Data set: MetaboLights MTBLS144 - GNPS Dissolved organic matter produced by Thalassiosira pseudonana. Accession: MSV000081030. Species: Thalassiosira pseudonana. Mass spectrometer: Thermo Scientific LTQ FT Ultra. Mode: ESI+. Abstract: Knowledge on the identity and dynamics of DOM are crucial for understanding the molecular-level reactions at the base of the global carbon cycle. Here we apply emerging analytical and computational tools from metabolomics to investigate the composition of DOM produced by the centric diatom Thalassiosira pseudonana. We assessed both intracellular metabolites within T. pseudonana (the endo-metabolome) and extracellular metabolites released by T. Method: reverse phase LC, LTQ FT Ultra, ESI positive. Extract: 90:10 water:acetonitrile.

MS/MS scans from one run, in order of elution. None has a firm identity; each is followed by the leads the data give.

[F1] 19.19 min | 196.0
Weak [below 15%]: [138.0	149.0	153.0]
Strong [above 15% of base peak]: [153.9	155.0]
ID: Reads as inorganic or metal-containing ion. This scan alone may not settle the call.

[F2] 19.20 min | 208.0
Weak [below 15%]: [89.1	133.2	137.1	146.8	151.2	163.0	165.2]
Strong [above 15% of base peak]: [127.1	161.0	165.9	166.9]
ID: Reads as inorganic or metal-containing ion. This scan alone may not settle the call.

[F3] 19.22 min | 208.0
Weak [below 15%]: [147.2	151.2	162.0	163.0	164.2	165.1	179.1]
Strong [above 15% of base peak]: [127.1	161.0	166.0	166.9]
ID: Reads as inorganic or metal-containing ion. This scan alone may not settle the call.

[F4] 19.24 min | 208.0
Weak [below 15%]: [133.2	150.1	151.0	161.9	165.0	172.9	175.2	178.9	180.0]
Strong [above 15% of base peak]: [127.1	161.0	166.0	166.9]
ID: Reads as inorganic or metal-containing ion. This scan alone may not settle the call.

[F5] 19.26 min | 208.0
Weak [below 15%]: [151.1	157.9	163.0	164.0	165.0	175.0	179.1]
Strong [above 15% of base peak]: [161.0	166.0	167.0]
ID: Reads as inorganic or metal-containing ion. This scan alone may not settle the call.

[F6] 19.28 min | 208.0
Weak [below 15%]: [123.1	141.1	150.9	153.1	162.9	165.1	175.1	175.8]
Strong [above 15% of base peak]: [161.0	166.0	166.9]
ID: Reads as inorganic or metal-containing ion. This scan alone may not settle the call.

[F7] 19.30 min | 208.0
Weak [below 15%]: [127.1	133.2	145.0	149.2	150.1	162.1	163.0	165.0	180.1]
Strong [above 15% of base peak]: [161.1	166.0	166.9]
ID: Reads as inorganic or metal-containing ion. This scan alone may not settle the call.

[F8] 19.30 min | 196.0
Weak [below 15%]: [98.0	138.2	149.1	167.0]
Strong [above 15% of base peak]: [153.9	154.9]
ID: Reads as inorganic or metal-containing ion.

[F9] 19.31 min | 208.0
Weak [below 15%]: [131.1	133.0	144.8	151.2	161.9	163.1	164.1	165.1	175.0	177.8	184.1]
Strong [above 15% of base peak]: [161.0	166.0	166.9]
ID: Reads as inorganic or metal-containing ion.

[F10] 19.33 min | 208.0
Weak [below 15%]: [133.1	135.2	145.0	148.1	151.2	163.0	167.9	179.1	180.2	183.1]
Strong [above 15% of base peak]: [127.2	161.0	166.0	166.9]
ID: Reads as inorganic or metal-containing ion. This scan alone may not settle the call.

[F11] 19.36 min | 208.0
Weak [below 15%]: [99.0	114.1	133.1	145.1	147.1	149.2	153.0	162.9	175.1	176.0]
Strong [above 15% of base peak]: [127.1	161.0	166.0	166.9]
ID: Reads as inorganic or metal-containing ion. This scan alone may not settle the call.

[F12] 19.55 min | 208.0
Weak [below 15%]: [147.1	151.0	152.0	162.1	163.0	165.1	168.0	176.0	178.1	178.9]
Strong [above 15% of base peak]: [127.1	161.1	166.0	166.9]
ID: Reads as inorganic or metal-containing ion. This scan alone may not settle the call.

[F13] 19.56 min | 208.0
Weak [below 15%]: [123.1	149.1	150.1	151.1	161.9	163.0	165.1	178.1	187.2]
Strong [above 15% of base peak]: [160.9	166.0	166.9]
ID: Reads as inorganic or metal-containing ion. This scan alone may not settle the call.

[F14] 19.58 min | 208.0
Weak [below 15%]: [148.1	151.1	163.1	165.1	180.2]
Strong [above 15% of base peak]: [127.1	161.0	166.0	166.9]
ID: Reads as inorganic or metal-containing ion.

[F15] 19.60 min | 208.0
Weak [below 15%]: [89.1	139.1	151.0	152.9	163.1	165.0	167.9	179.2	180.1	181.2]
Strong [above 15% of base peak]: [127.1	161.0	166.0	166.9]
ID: Reads as inorganic or metal-containing ion. This scan alone may not settle the call.

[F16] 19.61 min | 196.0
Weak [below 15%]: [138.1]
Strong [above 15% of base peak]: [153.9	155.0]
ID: Reads as inorganic or metal-containing ion. This scan alone may not settle the call.

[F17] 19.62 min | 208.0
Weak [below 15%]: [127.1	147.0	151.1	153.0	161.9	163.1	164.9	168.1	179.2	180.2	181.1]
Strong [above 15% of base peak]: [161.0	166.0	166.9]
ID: Reads as inorganic or metal-containing ion. This scan alone may not settle the call.

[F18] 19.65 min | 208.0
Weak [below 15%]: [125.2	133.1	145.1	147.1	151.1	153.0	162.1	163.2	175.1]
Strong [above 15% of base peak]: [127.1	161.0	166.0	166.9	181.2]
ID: Reads as inorganic or metal-containing ion. This scan alone may not settle the call.

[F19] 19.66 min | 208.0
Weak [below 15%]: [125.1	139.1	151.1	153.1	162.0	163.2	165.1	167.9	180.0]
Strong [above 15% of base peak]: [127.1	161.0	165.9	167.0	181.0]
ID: Reads as inorganic or metal-containing ion. This scan alone may not settle the call.

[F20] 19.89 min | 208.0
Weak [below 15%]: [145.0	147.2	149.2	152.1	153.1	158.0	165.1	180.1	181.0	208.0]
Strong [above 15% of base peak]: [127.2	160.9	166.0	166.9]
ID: Reads as inorganic or metal-containing ion. This scan alone may not settle the call.

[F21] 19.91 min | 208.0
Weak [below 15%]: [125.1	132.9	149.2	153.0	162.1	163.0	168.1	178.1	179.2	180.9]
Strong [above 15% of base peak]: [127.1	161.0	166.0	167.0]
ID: Reads as inorganic or metal-containing ion. This scan alone may not settle the call.

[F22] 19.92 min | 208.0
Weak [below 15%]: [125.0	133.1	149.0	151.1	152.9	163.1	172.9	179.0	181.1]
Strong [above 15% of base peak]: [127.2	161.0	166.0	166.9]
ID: Reads as inorganic or metal-containing ion. This scan alone may not settle the call.

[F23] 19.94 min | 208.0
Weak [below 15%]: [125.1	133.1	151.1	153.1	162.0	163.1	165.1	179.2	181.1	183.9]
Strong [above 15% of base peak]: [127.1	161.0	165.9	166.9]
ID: Reads as inorganic or metal-containing ion. This scan alone may not settle the call.

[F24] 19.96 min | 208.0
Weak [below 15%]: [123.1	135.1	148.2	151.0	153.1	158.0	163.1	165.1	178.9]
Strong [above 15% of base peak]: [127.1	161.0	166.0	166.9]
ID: Reads as inorganic or metal-containing ion. This scan alone may not settle the call.

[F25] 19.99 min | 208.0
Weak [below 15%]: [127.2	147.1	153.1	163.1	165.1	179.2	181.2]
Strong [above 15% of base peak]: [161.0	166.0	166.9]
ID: Reads as inorganic or metal-containing ion. This scan alone may not settle the call.

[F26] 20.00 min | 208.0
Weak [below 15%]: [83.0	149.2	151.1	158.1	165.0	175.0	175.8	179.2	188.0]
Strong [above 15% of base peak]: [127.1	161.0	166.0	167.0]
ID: Reads as inorganic or metal-containing ion. This scan alone may not settle the call.

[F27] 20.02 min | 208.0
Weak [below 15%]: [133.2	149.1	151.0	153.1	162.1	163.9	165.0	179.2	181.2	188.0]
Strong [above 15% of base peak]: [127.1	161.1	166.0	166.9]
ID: Reads as inorganic or metal-containing ion. This scan alone may not settle the call.

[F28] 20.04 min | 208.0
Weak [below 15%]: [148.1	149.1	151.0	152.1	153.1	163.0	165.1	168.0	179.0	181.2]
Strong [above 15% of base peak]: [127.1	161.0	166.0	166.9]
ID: Reads as inorganic or metal-containing ion. This scan alone may not settle the call.

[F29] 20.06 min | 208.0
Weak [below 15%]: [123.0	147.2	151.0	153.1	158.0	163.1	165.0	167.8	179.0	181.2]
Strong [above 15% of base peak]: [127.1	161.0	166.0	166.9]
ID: Reads as inorganic or metal-containing ion. This scan alone may not settle the call.
